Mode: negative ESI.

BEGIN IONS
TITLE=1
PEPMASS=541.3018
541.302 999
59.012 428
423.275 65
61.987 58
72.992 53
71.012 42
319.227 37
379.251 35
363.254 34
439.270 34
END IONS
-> Tentative composition C28H45O10-. CE 27.5.

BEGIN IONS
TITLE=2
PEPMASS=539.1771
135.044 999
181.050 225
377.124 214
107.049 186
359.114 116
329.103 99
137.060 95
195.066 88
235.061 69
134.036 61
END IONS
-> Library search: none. No formula scored well. Losses from the precursor: C6H10O5 to 377.124, C6H12O6 to 359.114. CE 27.5.

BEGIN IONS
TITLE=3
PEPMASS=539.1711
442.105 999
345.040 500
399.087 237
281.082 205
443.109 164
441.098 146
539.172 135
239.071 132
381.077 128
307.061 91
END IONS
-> Tentative composition C32H27O8-. (p = 0.80). CE 27.5.
Fragment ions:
m/z 239.071 C15H11O3-
m/z 281.082 C17H13O4-
m/z 307.061 C18H11O5-
m/z 381.077 C24H13O5-
m/z 399.087 C24H15O6-
m/z 441.098 C26H17O7- (C6H10O lost)
m/z 442.105 C26H18O7-•
m/z 539.172 C32H27O8- precursor

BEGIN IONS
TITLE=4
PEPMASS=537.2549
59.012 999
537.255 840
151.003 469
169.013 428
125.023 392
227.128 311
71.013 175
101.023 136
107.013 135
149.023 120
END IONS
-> Tentative composition C24H41O13-. This spectrum alone may not be enough to confirm it. CE 27.5.

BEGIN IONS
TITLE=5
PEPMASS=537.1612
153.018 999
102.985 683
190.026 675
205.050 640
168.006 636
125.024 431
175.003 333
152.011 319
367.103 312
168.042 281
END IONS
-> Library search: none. No formula scored well. By mass alone: 168.042 C6H6N3O3-. CE 27.5.

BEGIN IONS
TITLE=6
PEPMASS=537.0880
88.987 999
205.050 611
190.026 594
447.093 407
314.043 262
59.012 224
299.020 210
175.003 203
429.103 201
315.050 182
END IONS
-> Composition C23H21O15-; not identified further. CE 27.5.

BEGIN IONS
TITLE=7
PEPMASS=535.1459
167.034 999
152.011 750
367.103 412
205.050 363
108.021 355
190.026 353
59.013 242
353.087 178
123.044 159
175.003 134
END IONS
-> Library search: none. Candidate ion formulas, none certain: C18H27N6O11S- (score 0.15, explains 94%). By mass alone: 108.021 C4H2N3O-. CE 27.5.

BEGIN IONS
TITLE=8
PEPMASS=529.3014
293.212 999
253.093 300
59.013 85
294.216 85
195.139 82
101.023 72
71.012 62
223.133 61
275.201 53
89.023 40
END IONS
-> A weak lead: MGMG 18:3;O, C27H46O10, [M-H]-. (p = 0.59). CE 27.5.
Fragment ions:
m/z 195.139 C12H19O2-
m/z 223.133 C13H19O3-
m/z 253.093 C9H17O8-
m/z 293.212 C18H29O3-

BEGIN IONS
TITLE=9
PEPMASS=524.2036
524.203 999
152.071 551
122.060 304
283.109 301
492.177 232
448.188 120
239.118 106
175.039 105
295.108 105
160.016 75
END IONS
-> Likely formula C27H31N3O8 ([M-H]-, ion C27H30N3O8-). CE 27.5.

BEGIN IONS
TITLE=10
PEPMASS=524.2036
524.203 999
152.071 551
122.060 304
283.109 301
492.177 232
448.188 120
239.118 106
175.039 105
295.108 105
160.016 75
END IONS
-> Likely formula C27H31N3O8 ([M-H]-, ion C27H30N3O8-). CE 27.5.

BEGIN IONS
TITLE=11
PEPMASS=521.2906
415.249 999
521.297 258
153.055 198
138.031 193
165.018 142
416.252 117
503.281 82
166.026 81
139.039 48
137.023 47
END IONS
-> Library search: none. No formula scored well. By mass alone: 166.026 C6H4N3O3-, 138.031 C5H4N3O2-. CE 27.5.

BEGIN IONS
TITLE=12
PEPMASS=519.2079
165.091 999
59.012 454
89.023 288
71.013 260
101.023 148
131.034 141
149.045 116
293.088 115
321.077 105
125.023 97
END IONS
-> Tentative composition C23H35O13-. This spectrum alone may not be enough to confirm it. CE 27.5.

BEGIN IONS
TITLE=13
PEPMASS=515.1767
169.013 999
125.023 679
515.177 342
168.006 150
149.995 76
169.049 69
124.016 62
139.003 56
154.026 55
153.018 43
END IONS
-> Likely formula C23H32O13 ([M-H]-, ion C23H31O13-). CE 27.5.

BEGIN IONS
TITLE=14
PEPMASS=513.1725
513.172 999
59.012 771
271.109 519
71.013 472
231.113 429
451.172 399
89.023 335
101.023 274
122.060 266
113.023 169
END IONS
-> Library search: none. No formula scored well. CE 27.5.

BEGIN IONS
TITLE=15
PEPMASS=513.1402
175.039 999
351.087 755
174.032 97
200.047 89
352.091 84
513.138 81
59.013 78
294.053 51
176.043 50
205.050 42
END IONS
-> Tentative composition C26H25O11-. CE 27.5.

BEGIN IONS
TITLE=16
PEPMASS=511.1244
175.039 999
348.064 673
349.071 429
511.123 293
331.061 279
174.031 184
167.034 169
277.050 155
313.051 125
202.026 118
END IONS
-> Likely formula C26H24O11 ([M-H]-, ion C26H23O11-). CE 27.5.

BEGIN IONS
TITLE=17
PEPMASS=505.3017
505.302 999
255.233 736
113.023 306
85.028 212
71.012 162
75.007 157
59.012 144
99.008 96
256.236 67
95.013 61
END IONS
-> Tentative composition C25H45O10-. This spectrum alone may not be enough to confirm it. CE 27.5.

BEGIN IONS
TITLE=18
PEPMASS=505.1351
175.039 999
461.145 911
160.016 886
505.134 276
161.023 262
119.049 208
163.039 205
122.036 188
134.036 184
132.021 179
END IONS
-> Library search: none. No formula scored well. Losses from the precursor: CO2 to 461.145. By mass alone: 122.036 C5H4N3O-. CE 27.5.

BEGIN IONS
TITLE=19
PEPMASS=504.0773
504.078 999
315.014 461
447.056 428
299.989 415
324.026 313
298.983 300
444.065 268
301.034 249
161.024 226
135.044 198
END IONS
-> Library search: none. No formula scored well. CE 27.5.

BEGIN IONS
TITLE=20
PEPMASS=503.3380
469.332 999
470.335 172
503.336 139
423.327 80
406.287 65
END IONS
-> Composition C30H47O6-; not identified further. CE 27.5.

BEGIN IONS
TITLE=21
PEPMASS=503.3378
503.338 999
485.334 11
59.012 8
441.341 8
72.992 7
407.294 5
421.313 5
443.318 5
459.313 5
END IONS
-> Composition C30H47O6-; not identified further. CE 27.5.

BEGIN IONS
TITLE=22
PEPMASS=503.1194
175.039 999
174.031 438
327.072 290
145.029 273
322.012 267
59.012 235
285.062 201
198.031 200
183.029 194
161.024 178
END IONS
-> Composition C24H23O12-; not identified further. (p = 0.99). CE 27.5.
Fragment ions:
m/z 161.024 C9H5O3-
m/z 174.031 C10H6O3-•
m/z 183.029 C8H7O5-
m/z 285.062 C12H13O8-
m/z 327.072 C14H15O9-

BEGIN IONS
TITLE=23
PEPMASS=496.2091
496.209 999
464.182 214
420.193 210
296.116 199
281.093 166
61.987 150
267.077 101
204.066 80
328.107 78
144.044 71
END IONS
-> Tentative composition C26H30N3O7-. (p = 0.56). CE 27.5.
Fragment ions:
m/z 267.077 C15H11N2O3-
m/z 281.093 C16H13N2O3-
m/z 296.116 C17H16N2O3-•
m/z 328.107 C17H16N2O5-•
m/z 420.193 C24H26N3O4- (C2H4O3 lost)
m/z 464.182 C25H26N3O6- (CH4O lost)
m/z 496.209 C26H30N3O7- precursor

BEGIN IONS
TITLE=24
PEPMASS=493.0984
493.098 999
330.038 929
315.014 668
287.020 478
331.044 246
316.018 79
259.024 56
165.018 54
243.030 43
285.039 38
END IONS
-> Tentatively Laricitrin 3-O-glucoside, COc1cc(-c2oc3cc(O)cc(O)c3c(=O)c2OC2OC(CO)C(O)C(O)C2O)cc(O)c1O or a related isomer (C22H22O13, [M-H]-). Likely class: Flavonoids. (p = 0.52). CE 27.5.
Fragment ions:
m/z 243.030 C13H7O5-
m/z 330.038 C16H10O8-•
m/z 493.098 C22H21O13- precursor
Structure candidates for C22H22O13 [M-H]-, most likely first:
35% Laricitrin 3-O-glucoside, COc1cc(-c2oc3cc(O)cc(O)c3c(=O)c2OC2OC(CO)C(O)C(O)C2O)cc(O)c1O
65% other

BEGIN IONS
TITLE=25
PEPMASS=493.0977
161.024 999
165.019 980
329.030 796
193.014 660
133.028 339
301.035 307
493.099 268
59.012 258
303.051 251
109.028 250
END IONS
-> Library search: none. Candidate ion formulas, none certain: C16H22N4O12P- (score 0.10, explains 100%). CE 27.5.

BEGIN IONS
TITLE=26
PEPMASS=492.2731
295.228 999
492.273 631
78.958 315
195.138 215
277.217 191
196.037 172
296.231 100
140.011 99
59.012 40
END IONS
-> A weak lead: LPE 18:2;O, C23H44NO8P, [M-H]-. (p = 0.90). CE 27.5.
Fragment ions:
m/z 195.138 C12H19O2-
m/z 196.037 C5H11NO5P-
m/z 277.217 C18H29O2-
m/z 295.228 C18H31O3-
m/z 492.273 C23H43NO8P- precursor

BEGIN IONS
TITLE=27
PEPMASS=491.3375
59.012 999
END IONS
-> Tentative composition C29H47O6-. CE 27.5.

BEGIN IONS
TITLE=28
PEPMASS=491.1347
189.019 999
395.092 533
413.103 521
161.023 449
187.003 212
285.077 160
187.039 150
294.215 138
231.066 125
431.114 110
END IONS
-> Tentative composition C27H23O9-. (p = 0.65). CE 27.5.
Fragment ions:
m/z 231.066 C13H11O4-
m/z 285.077 C16H13O5-
m/z 395.092 C25H15O5- (C2H8O4 lost)
m/z 413.103 C25H17O6- (C2H6O3 lost)
m/z 431.114 C25H19O7- (C2H4O2 lost)

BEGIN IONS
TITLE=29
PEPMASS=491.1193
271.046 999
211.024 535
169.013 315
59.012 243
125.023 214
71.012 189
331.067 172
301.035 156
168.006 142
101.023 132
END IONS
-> Tentatively O=C(OCC1OC(OC2CCC(=O)c3cccc(O)c32)C(O)C(O)C1O)c1cc(O)c(O)c(O)c1 or a related isomer (C23H24O12, [M-H]-). CE 27.5.

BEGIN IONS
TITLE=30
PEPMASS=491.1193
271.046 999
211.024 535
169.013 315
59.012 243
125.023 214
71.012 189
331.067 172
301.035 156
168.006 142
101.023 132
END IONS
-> Tentatively O=C(OCC1OC(OC2CCC(=O)c3cccc(O)c32)C(O)C(O)C1O)c1cc(O)c(O)c(O)c1 or a related isomer (C23H24O12, [M-H]-). CE 27.5.

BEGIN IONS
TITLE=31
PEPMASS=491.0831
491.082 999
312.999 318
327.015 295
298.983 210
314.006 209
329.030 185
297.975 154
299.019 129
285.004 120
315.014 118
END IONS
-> Likely formula C22H20O13 ([M-H]-, ion C22H19O13-). (p = 0.99). CE 27.5.
Fragment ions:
m/z 329.030 C16H9O8-
m/z 491.082 C22H19O13- precursor
Structure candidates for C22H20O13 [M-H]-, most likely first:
8% 3,3'-Di-O-Methylellagic Acid 4'-Glucoside, COc1c(O)cc2c(=O)oc3c(OC)c(OC4OC(CO)C(O)C(O)C4O)cc4c(=O)oc1c2c34
5% COc1c(O)cc2c(=O)oc3c(OC)c(OC4OC(OC)C(O)C(O)C4O)cc4c(=O)oc1c2c34
87% other

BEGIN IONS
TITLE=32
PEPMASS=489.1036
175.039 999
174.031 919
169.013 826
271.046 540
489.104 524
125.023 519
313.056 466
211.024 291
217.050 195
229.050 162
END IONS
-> Composition C23H21O12-; not identified further. CE 27.5.

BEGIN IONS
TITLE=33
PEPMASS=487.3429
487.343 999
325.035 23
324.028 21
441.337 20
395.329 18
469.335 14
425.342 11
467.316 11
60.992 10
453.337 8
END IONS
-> Composition C30H47O5-; not identified further. CE 27.5.

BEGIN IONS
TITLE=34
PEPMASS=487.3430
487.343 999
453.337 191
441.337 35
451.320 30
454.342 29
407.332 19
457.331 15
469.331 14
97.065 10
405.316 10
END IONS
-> Composition C30H47O5-; not identified further. CE 27.5.

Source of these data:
Organism listed for the study: Carya illinoinensis
MS platform: Q Exactive
Study: Reference metabolome of Carya illinoinensis, several tissues, redundant spectra removed
